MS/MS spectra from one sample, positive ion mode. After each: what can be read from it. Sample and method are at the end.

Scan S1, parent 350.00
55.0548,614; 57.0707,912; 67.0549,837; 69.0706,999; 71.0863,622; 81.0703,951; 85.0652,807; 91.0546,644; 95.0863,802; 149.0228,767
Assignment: Fragments with one fitting formula: 91.0546 C7H7+, 85.0652 C5H9O+, 81.0703 C6H9+. Commonly read as 91.0546 (benzyl or tropylium), though other structures fit. Eluted at 658 s.

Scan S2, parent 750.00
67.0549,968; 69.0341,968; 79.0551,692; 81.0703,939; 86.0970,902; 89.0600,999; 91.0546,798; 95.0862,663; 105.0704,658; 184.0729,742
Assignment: Fragments with one fitting formula: 105.0704 C8H9+, 91.0546 C7H7+, 89.0600 C4H9O2+, 81.0703 C6H9+. Commonly read as 91.0546 (benzyl or tropylium), 89.0600 (polyethylene glycol unit), though other structures fit. Eluted at 658 s.

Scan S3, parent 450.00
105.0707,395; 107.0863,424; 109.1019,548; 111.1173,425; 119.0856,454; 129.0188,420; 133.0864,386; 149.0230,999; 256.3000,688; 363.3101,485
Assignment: Fragments with one fitting formula: 129.0188 C5H5O4+, 119.0856 C9H11+, 111.1173 C8H15+. Eluted at 658 s.

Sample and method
Study organism: Water
Study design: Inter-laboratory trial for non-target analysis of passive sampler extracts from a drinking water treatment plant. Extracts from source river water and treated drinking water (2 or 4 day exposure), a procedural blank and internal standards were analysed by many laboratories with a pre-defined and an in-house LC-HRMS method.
Material: drinking water passive sampler extract
Method: in-house method, reversed-phase LC-HRMS
Tags: Network
